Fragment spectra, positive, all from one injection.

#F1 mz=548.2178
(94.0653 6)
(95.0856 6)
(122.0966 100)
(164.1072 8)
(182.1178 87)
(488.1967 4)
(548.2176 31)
Ranked ion formulas (unconfirmed): C24H40NO9P2+, score 0.51; C20H38NO16+, score 0.36. Assuming C24H40NO9P2+: fragments: 488.1967 C22H36NO7P2+, 182.1178 C10H16NO2+, 164.1072 C10H14NO+, 122.0966 C8H12N+, 95.0856 C7H11+, 94.0653 C6H8N+. RT 443 s.

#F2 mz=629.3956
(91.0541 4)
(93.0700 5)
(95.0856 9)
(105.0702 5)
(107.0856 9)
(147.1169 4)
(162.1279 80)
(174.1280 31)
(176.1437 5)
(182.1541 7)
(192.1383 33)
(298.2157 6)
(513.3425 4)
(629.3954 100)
Small ions: 174.1280 C12H16N+, 162.1279 C11H16N+, 147.1169 C11H15+, 107.0856 C8H11+, 105.0702 C8H9+, 95.0856 C7H11+, 93.0700 C7H9+, 91.0541 C7H7+. Ranked ion formulas (unconfirmed): C39H53N2O5+, score 0.38. RT 458 s.

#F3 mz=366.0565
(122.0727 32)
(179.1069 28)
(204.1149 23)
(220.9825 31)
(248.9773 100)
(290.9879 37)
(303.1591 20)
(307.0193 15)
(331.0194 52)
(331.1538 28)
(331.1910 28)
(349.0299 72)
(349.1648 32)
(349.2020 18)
Mass differences fit NH3 to 349.0299, H2O + NH3 to 331.0194. Ranked ion formulas (unconfirmed): C17H17ClNO4S+, score 0.30; C10H18NNaO10P+, score 0.23. RT 454 s.

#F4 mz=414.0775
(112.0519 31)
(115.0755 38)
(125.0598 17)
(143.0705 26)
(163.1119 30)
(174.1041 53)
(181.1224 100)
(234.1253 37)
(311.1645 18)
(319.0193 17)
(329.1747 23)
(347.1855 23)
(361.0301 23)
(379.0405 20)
Mass differences fit H2O + NH3 to 379.0405. Small ions: 163.1119 C11H15O+, 143.0705 C7H11O3+, 125.0598 C7H9O2+, 115.0755 C6H11O2+. Ranked ion formulas (unconfirmed): C11H22NNaO12P+, score 0.11; C18H21ClNO6S+, score 0.08. RT 450 s.

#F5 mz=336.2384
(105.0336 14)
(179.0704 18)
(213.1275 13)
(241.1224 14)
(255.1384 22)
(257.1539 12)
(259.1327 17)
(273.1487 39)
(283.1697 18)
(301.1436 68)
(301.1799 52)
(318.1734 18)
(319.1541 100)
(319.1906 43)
Unknown. RT 447 s.

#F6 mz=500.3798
(97.0649 4) C6H9O+
(99.0805 6) C6H11O+
(115.0755 11) C6H11O2+
(117.0911 100) C6H13O2+
(175.1331 43) C9H19O3+
(233.1750 17) C12H25O4+
(483.3539 8) C24H51O9+
Likely PPG (8), CC(O)COC(C)COC(C)COC(C)COC(C)COC(C)COC(C)COC(C)CO (C24H50O9, [M+NH4]+). Class: Organooxygen compounds. Confidence 0.74. RT 454 s.
Possible structures for C24H50O9 [M+NH4]+ (probability): PPG (8), CC(O)COC(C)COC(C)COC(C)COC(C)COC(C)COC(C)COC(C)CO, p=74%; OCCCOCCCOCCCOCCCOCCCOCCCOCCCOCCCO, p=5%; CC(O)COC(C)COC(C)COC(C)COCC(C)OCC(C)OCC(C)OCC(C)O, p=4%; not listed, p=17%

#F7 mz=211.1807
(86.0966 99) C5H12N+
(95.0857 6) C7H11+
(109.1012 6) C8H13+
(112.0758 45) C6H10NO+
(119.0858 6) C9H11+
(123.0805 5) C8H11O+
(129.1023 10) C6H13N2O+
(133.1013 8) C10H13+
(151.0756 8)
(151.1120 16) C10H15O+
(179.1069 17)
(193.0864 5)
(193.1223 6)
(211.1807 100) C12H23N2O+ precursor
[M+H]+ of C12H22N2O; best candidate, uncertain: N-cyclohexylpiperidine-1-carboxamide, O=C(NC1CCCCC1)N1CCCCC1. Confidence 0.65. RT 460 s.
Possible structures for C12H22N2O [M+H]+ (probability): N-cyclohexylpiperidine-1-carboxamide, O=C(NC1CCCCC1)N1CCCCC1, p=65%; not listed, p=35%

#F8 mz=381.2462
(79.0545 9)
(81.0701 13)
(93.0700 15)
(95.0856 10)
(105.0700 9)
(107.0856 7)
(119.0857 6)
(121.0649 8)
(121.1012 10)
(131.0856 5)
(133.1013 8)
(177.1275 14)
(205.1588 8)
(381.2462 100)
Ranked ion formulas (unconfirmed): C22H37O3S+, score 0.53. Assuming C22H37O3S+: assigned ions: 205.1588 C14H21O+, 177.1275 C12H17O+, 133.1013 C10H13+, 131.0856 C10H11+, 121.1012 C9H13+, 121.0649 C8H9O+, 119.0857 C9H11+, 107.0856 C8H11+, 105.0700 C8H9+, 95.0856 C7H11+, 93.0700 C7H9+, 81.0701 C6H9+, 79.0545 C6H7+. RT 458 s.

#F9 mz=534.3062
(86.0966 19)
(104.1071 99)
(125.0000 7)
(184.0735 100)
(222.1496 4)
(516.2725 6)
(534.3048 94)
Small ions: 104.1071 C5H14NO+, 86.0966 C5H12N+. Possible markers: 104.1071 (choline). Ranked ion formulas (unconfirmed): C29H44NO8+, score 0.78. RT 467 s.

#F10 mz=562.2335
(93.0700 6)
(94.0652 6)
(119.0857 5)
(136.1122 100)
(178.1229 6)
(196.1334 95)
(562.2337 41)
Small ions: 136.1122 C9H14N+, 94.0652 C6H8N+, 93.0700 C7H9+. Ranked ion formulas (unconfirmed): C21H40NO16+, score 0.36. RT 466 s.

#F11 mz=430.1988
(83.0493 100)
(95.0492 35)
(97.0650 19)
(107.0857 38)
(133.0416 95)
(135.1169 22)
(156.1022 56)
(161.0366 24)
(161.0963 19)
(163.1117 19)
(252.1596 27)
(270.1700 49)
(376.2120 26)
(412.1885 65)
Mass differences fit H2O to 412.1885. Ranked ion formulas (unconfirmed): C20H33NO7P+, score 0.81. Assuming C20H33NO7P+: assigned ions: 412.1885 C20H31NO6P+, 270.1700 C14H24NO4+, 252.1596 C14H22NO3+, 163.1117 C11H15O+, 161.0963 C11H13O+, 161.0366 C6H10O3P+, 156.1022 C8H14NO2+, 135.1169 C10H15+, 107.0857 C8H11+, 97.0650 C6H9O+, 95.0492 C6H7O+, 83.0493 C5H7O+. RT 471 s.

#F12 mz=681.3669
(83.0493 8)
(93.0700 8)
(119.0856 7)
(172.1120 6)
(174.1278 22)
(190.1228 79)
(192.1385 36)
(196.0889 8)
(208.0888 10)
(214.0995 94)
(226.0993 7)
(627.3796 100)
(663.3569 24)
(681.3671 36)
Mass differences fit H2O to 663.3569. Small ions: 174.1278 C12H16N+, 172.1120 C12H14N+, 119.0856 C9H11+, 93.0700 C7H9+, 83.0493 C5H7O+. Ranked ion formulas (unconfirmed): C39H54ClN2O6+, score 0.12. RT 448 s.

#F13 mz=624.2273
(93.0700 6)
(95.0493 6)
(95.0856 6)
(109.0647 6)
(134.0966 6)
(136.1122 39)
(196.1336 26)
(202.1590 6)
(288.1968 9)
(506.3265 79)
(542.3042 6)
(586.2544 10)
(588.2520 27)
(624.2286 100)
Mass differences fit HCl to 588.2520. Small ions: 136.1122 C9H14N+, 134.0966 C9H12N+, 109.0647 C7H9O+, 95.0856 C7H11+, 95.0493 C6H7O+, 93.0700 C7H9+. RT 457 s.

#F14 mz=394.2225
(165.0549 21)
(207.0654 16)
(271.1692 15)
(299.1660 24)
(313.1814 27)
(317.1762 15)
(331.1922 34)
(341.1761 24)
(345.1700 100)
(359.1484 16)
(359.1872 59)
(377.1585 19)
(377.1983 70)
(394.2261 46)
Likely formula C21H28O6 ([M+NH4]+, ion C21H32NO6+). RT 471 s.

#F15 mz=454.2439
(95.0492 35) C6H7O+
(109.0650 41) C7H9O+
(119.0856 38) C9H11+
(123.0805 35) C8H11O+
(135.0806 40) C9H11O+
(341.1749 43) C21H25O4+
(359.1861 37) C21H27O5+
(373.2029 61)
(387.1812 50) C22H27O6+
(391.1676 37)
(391.2185 42)
(401.1945 70)
(419.1647 38)
(419.2114 100)
Likely formula C23H32O8 ([M+NH4]+, ion C23H36NO8+). Confidence 0.95. RT 451 s.

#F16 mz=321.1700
(107.0857 21) C8H11+
(126.0221 35)
(175.1120 21) C12H15O+
(215.1436 27) C15H19O+
(219.1021 30) C13H15O3+
(243.1383 33) C16H19O2+
(244.1423 31)
(257.1540 36) C17H21O2+
(261.1484 38) C16H21O3+
(275.1640 30) C17H23O3+
(285.1487 33) C18H21O3+
(303.1593 73) C18H23O4+
(304.1628 54)
(321.1698 100) C18H25O5+ precursor
Likely formula C18H24O5 ([M+H]+, ion C18H25O5+). Confidence 0.85. RT 456 s.

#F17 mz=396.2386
(115.0755 52) C6H11O2+
(143.0705 57) C7H11O3+
(149.0600 68) C9H9O2+
(159.1169 51) C12H15+
(269.1538 58) C18H21O2+
(283.1697 59) C19H23O2+
(311.1639 81) C20H23O3+
(315.1590 46) C19H23O4+
(315.1956 45) C20H27O3+
(333.1700 68) C19H25O5+
(343.1910 83) C21H27O4+
(361.1642 100)
(361.2022 68) C21H29O5+
(379.1751 97)
Likely formula C21H30O6 ([M+NH4]+, ion C21H34NO6+). Confidence 0.97. RT 456 s.

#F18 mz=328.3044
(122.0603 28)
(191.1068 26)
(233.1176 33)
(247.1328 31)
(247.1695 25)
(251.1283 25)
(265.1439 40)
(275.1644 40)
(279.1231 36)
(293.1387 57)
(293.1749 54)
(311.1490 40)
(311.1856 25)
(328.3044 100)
Tentative composition C19H39N2O2+. The selected precursor is its M+1 isotope peak. RT 453 s.

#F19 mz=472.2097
(95.0492 25) C6H7O+
(107.0492 65) C7H7O+
(155.0705 25) C8H11O3+
(171.0806 97) C12H11O+
(173.0958 33) C12H13O+
(197.0962 100) C14H13O+
(211.1121 73) C15H15O+
(221.0962 31) C16H13O+
(241.0634 18) C12H14ClO3+
(247.0888 100) C15H16ClO+
(265.0996 22) C15H18ClO2+
(365.1751 23) C20H28ClNO3+•
(419.1613 25) C23H28ClO5+
(449.0543 40)
Tentative composition C23H35ClNO7+. Confidence 0.65. RT 453 s.

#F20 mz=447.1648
(95.0492 17) C6H7O+
(95.0856 19) C7H11+
(105.0701 22) C8H9+
(107.0856 19) C8H11+
(109.0647 23) C7H9O+
(119.0855 21) C9H11+
(123.0808 17) C8H11O+
(135.0807 23) C9H11O+
(157.1017 18) C12H13+
(161.0963 20) C11H13O+
(212.2012 100)
(236.1677 18)
(237.0017 24)
(429.2281 21)
Tentative composition C23H27O9+. Possibly formed in the source. Confidence 0.56. RT 467 s.

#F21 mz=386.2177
(109.0651 9) C7H9O+
(135.0806 8) C9H11O+
(206.1541 58) C13H20NO+
(224.1648 100) C13H22NO2+
(273.1487 8) C17H21O3+
(283.2464 9)
(291.1595 9) C17H23O4+
(294.1704 11) C16H24NO4+
(305.1754 8) C18H25O4+
(319.1538 10) C18H23O5+
(323.1853 9) C18H27O5+
(333.1694 14) C19H25O5+
(337.1649 12) C18H25O6+
(351.1803 22) C19H27O6+
Likely formula C19H31NO7 ([M+H]+, ion C19H32NO7+). Confidence 0.88. RT 459 s.

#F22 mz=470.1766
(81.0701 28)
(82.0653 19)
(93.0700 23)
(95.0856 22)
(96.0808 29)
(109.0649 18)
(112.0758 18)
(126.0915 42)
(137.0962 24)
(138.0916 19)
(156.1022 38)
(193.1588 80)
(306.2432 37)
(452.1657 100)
Mass differences fit H2O to 452.1657. Ranked ion formulas (unconfirmed): C16H34NNaO11P+, score 0.57; C20H28N3O10+, score 0.21; C22H33NO6PS+, score 0.13. Top candidate: [M+Na]+ of C16H34NO11P. Assuming C16H34NNaO11P+: assigned ions: 452.1657 C16H32NNaO10P+, 193.1588 C13H21O+, 156.1022 C8H14NO2+, 138.0916 C8H12NO+, 137.0962 C9H13O+, 126.0915 C7H12NO+, 112.0758 C6H10NO+, 109.0649 C7H9O+, 96.0808 C6H10N+, 95.0856 C7H11+, 93.0700 C7H9+, 82.0653 C5H8N+, 81.0701 C6H9+. RT 464 s.

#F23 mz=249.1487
(107.0856 26) C8H11+
(135.0805 33) C9H11O+
(137.0599 58) C8H9O2+
(161.0962 21) C11H13O+
(171.1169 21) C13H15+
(185.1326 23) C14H17+
(189.0911 26) C12H13O2+
(189.1276 53) C13H17O+
(203.1068 30) C13H15O2+
(203.1432 29) C14H19O+
(213.1276 24) C15H17O+
(231.1020 52)
(231.1379 51) C15H19O2+
(249.1489 100) C15H21O3+ precursor
Likely formula C15H20O3 ([M+H]+, ion C15H21O3+). Confidence 0.79. RT 438 s.

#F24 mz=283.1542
(83.0857 16) C6H11+
(85.0286 21) C4H5O2+
(107.0856 49) C8H11+
(125.0962 100) C8H13O+
(139.0755 14) C8H11O2+
(139.1118 9) C9H15O+
(141.0547 25) C7H9O3+
(145.1013 14) C11H13+
(149.0598 28) C9H9O2+
(165.0911 7) C10H13O2+
(181.1224 43) C11H17O2+
(187.1119 9) C13H15O+
(205.1225 27) C13H17O2+
(223.1330 80) C13H19O3+
Likely formula C15H22O5 ([M+H]+, ion C15H23O5+). Confidence 0.89. RT 472 s.

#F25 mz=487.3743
(83.0494 13) C5H7O+
(93.0700 11) C7H9+
(95.0491 14) C6H7O+
(95.0856 11) C7H11+
(97.0648 11) C6H9O+
(107.0856 15) C8H11+
(109.0648 15) C7H9O+
(119.0857 12) C9H11+
(121.0651 23) C8H9O+
(121.1012 13) C9H13+
(123.0804 13) C8H11O+
(135.0807 12) C9H11O+
(226.1804 100) C13H24NO2+
(244.1911 14) C13H26NO3+
Ion formula C26H51N2O6+; adduct and structure open. This scan alone may not settle the call. Confidence 0.95. RT 434 s.

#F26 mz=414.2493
(125.0599 10) C7H9O2+
(163.1119 18) C11H15O+
(181.1225 100) C11H17O2+
Likely formula C21H32O7 ([M+NH4]+, ion C21H36NO7+). Confidence 0.76. RT 462 s.

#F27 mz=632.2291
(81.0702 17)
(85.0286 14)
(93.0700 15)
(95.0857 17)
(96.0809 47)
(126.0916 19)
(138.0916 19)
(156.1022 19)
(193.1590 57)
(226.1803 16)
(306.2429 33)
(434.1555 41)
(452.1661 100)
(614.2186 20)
Mass differences fit H2O to 614.2186, C6H12O6 to 452.1661. Ranked ion formulas (unconfirmed): C38H34NO8+, score 0.54. Assuming C38H34NO8+: fragments: 614.2186 C38H32NO7+, 452.1661 C32H22NO2+, 434.1555 C32H20NO+, 193.1590 C13H21O+, 156.1022 C8H14NO2+, 138.0916 C8H12NO+, 126.0916 C7H12NO+, 96.0809 C6H10N+, 95.0857 C7H11+, 93.0700 C7H9+, 85.0286 C4H5O2+, 81.0702 C6H9+. RT 433 s.

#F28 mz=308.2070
(89.0598 31) C4H9O2+
(101.0598 8) C5H9O2+
(101.0962 5) C6H13O+
(107.0703 14) C4H11O3+
(111.0441 15) C6H7O2+
(129.0547 5) C6H9O3+
(145.1224 24) C8H17O2+
(155.0704 26) C8H11O3+
(157.0861 4) C8H13O3+
(163.1330 59) C8H19O3+
(173.0810 100)
(217.1071 11)
(255.1592 8) C14H23O4+
(273.1710 7)
Ion formula C14H30NO6+; adduct and structure open. Confidence 1.00. RT 447 s.

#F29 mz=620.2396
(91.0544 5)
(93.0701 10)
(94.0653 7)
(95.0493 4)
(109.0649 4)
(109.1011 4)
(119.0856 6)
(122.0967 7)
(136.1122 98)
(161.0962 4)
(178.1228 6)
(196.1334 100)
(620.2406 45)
Ranked ion formulas (unconfirmed): C23H42NO18+, score 0.86; C36H34N3O7+, score 0.12. Assuming C23H42NO18+: assigned ions: 196.1334 C11H18NO2+, 178.1228 C11H16NO+, 161.0962 C11H13O+, 136.1122 C9H14N+, 122.0967 C8H12N+, 119.0856 C9H11+, 109.1011 C8H13+, 109.0649 C7H9O+, 95.0493 C6H7O+, 94.0653 C6H8N+, 93.0701 C7H9+, 91.0544 C7H7+. RT 459 s.

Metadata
Source given for the study: Ocean Environmental Samples
Mass spectrometer: Q Exactive
Method: Q Exactive LC-MS
Title: 220420 PlumesBlooms EnvMetabOrbi
